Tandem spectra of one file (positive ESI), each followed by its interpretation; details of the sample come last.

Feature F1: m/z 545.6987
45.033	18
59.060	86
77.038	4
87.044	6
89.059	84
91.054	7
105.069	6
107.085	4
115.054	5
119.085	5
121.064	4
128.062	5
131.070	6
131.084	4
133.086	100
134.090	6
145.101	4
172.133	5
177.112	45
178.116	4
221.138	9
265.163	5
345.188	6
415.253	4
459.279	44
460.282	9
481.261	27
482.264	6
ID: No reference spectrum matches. Formula: undetermined. Small ions: 91.054 C7H7+. Retention time: 534 s.

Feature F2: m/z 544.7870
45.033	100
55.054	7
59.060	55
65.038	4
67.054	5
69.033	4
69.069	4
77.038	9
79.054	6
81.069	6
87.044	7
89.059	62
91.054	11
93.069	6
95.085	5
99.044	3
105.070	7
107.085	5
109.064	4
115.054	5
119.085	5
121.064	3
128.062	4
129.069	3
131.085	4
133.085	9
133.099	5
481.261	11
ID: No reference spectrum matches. Formula: undetermined. Small ions: 119.085 C9H11+, 107.085 C8H11+, 105.070 C8H9+, 91.054 C7H7+, 87.044 C4H7O2+. Retention time: 535 s.

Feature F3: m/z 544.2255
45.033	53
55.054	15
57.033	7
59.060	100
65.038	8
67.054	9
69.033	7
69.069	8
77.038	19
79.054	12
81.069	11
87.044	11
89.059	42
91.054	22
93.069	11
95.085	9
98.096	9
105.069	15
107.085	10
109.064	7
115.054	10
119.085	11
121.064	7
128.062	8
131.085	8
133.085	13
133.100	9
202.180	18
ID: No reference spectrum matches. Formula: undetermined. Small ions: 119.085 C9H11+, 107.085 C8H11+, 91.054 C7H7+, 69.033 C4H5O+. Often a marker: 91.054 (benzyl or tropylium); isomers are possible. Retention time: 538 s.

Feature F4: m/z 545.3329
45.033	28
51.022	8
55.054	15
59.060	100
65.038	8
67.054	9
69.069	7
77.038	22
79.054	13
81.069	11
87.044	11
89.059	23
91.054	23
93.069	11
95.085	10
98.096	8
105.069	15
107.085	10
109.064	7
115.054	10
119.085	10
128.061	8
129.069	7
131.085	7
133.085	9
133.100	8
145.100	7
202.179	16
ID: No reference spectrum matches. Formula: undetermined. Small ions: 107.085 C8H11+, 91.054 C7H7+. Often a marker: 91.054 (benzyl or tropylium); isomers are possible. Retention time: 539 s.

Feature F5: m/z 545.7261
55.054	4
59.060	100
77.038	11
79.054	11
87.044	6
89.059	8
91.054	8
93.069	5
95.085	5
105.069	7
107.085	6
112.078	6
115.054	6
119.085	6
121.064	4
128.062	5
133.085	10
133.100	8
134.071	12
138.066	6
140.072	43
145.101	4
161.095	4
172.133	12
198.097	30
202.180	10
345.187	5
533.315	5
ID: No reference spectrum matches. Formula: undetermined. Small ions: 134.071 C7H8N3+, 107.085 C8H11+, 105.069 C8H9+, 91.054 C7H7+. Retention time: 541 s.

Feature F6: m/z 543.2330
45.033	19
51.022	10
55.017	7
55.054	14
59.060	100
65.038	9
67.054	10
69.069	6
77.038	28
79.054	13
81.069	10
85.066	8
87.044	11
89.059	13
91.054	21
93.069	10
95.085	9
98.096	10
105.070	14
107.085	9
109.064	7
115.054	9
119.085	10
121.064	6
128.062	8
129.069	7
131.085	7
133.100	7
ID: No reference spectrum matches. Formula: undetermined. Small ions: 119.085 C9H11+, 107.085 C8H11+, 105.070 C8H9+, 91.054 C7H7+. Often a marker: 91.054 (benzyl or tropylium); isomers are possible. Retention time: 541 s.

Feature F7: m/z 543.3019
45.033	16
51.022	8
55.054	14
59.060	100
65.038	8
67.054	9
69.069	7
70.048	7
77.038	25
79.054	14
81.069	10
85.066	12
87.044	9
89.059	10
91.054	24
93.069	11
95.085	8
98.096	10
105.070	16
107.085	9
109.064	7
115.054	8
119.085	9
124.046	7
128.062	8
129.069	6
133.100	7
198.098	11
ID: Best ion formula, uncertain: C24H47O13+. This spectrum alone may not be enough to confirm it. Confidence 0.53. Retention time: 542 s.
Peak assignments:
119.085: C9H11+
115.054: C9H7+
109.064: C7H9O+
107.085: C8H11+
105.070: C8H9+
95.085: C7H11+
93.069: C7H9+
91.054: C7H7+
89.059: C4H9O2+
87.044: C4H7O2+
81.069: C6H9+
79.054: C6H7+
77.038: C6H5+
69.069: C5H9+
67.054: C5H7+
65.038: C5H5+
55.054: C4H7+
51.022: C4H3+
45.033: C2H5O+

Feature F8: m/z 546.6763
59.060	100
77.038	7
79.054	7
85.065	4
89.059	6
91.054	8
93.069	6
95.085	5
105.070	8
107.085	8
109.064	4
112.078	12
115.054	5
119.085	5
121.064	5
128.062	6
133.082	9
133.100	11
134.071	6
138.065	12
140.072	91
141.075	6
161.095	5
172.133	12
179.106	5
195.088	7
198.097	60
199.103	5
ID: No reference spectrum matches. Formula: undetermined. Small ions: 134.071 C7H8N3+, 119.085 C9H11+, 107.085 C8H11+, 105.070 C8H9+, 91.054 C7H7+. Retention time: 543 s.

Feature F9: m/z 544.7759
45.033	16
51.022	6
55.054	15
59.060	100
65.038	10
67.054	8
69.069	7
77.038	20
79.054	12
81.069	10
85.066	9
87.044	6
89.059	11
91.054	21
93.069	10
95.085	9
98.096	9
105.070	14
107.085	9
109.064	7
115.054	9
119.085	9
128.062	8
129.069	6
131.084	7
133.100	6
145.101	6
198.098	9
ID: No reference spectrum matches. Formula: undetermined. Small ions: 107.085 C8H11+, 105.070 C8H9+, 91.054 C7H7+. Often a marker: 91.054 (benzyl or tropylium); isomers are possible. Retention time: 544 s.

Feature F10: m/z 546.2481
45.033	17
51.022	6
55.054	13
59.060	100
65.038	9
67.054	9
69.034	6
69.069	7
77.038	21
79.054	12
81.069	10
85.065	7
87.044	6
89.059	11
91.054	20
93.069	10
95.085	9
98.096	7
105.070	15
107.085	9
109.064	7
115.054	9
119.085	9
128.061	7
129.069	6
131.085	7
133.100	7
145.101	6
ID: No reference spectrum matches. Formula: undetermined. Small ions: 107.085 C8H11+, 105.070 C8H9+, 91.054 C7H7+, 69.034 C4H5O+. Often a marker: 91.054 (benzyl or tropylium); isomers are possible. Retention time: 545 s.

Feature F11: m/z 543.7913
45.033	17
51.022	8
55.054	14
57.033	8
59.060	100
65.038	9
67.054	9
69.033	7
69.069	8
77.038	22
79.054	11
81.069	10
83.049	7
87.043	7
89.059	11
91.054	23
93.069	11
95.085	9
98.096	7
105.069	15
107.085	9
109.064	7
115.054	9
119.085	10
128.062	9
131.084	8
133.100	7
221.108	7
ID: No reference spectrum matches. Formula: undetermined. Small ions: 119.085 C9H11+, 107.085 C8H11+, 105.069 C8H9+, 91.054 C7H7+, 69.033 C4H5O+. Often a marker: 91.054 (benzyl or tropylium); isomers are possible. Retention time: 545 s.

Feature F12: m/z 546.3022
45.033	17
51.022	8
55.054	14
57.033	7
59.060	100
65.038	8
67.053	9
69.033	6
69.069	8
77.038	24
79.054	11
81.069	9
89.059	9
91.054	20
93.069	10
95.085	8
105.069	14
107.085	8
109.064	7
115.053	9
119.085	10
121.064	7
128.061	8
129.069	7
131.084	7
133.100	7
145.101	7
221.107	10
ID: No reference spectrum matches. Formula: undetermined. Small ions: 107.085 C8H11+, 105.069 C8H9+, 91.054 C7H7+, 69.033 C4H5O+. Often a marker: 91.054 (benzyl or tropylium); isomers are possible. Retention time: 546 s.

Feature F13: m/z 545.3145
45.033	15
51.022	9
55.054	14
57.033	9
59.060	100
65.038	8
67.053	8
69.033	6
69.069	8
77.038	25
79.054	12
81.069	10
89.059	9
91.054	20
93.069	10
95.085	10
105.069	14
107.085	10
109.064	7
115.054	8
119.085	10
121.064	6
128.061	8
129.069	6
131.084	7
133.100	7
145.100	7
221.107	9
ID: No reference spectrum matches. Formula: undetermined. Small ions: 107.085 C8H11+, 91.054 C7H7+. Often a marker: 91.054 (benzyl or tropylium); isomers are possible. Retention time: 547 s.

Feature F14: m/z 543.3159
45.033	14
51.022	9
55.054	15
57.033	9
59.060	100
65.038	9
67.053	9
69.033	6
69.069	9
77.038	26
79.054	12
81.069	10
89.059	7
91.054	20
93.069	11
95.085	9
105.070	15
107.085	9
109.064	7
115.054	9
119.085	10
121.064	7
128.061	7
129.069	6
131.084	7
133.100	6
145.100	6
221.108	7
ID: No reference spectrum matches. Formula: undetermined. Small ions: 105.070 C8H9+, 91.054 C7H7+. Often a marker: 91.054 (benzyl or tropylium); isomers are possible. Retention time: 548 s.

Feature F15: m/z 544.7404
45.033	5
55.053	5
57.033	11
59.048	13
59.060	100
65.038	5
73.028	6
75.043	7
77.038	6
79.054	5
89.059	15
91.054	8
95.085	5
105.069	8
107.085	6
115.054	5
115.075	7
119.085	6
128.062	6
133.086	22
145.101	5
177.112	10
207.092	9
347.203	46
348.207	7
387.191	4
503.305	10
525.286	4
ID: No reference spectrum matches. Formula: undetermined. Small ions: 91.054 C7H7+. Retention time: 551 s.

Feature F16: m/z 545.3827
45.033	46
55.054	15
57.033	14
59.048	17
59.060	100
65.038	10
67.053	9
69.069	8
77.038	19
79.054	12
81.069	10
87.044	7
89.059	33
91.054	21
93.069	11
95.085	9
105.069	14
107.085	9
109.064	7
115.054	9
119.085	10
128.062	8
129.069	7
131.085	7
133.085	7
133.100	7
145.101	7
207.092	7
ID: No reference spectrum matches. Formula: undetermined. Small ions: 107.085 C8H11+, 105.069 C8H9+, 91.054 C7H7+. Often a marker: 91.054 (benzyl or tropylium); isomers are possible. Retention time: 551 s.

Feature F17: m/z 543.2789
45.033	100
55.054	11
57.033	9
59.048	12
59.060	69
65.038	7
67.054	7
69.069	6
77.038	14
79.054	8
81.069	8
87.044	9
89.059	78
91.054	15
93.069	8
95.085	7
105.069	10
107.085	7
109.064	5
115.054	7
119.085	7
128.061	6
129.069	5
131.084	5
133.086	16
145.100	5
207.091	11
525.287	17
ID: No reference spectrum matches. Formula: undetermined. Small ions: 107.085 C8H11+, 105.069 C8H9+, 91.054 C7H7+. Often a marker: 91.054 (benzyl or tropylium); isomers are possible. Retention time: 552 s.

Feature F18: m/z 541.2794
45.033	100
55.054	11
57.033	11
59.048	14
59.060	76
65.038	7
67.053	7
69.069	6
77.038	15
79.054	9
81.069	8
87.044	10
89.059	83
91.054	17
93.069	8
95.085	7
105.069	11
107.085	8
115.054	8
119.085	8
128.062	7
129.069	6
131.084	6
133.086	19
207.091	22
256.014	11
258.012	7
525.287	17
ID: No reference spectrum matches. Formula: undetermined. Small ions: 91.054 C7H7+. Often a marker: 91.054 (benzyl or tropylium); isomers are possible. Retention time: 554 s.

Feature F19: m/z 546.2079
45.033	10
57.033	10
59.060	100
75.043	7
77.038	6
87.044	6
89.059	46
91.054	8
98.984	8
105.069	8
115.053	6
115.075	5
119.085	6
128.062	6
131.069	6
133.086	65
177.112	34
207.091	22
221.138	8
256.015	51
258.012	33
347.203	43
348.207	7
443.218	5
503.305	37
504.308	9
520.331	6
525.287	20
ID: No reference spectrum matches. Formula: undetermined. Retention time: 554 s.

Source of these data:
Species named by the depositors: Water
Study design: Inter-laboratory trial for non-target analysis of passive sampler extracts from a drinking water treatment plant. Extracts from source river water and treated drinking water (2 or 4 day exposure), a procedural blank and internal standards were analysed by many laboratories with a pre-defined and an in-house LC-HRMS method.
Material: river water passive sampler extract
Method: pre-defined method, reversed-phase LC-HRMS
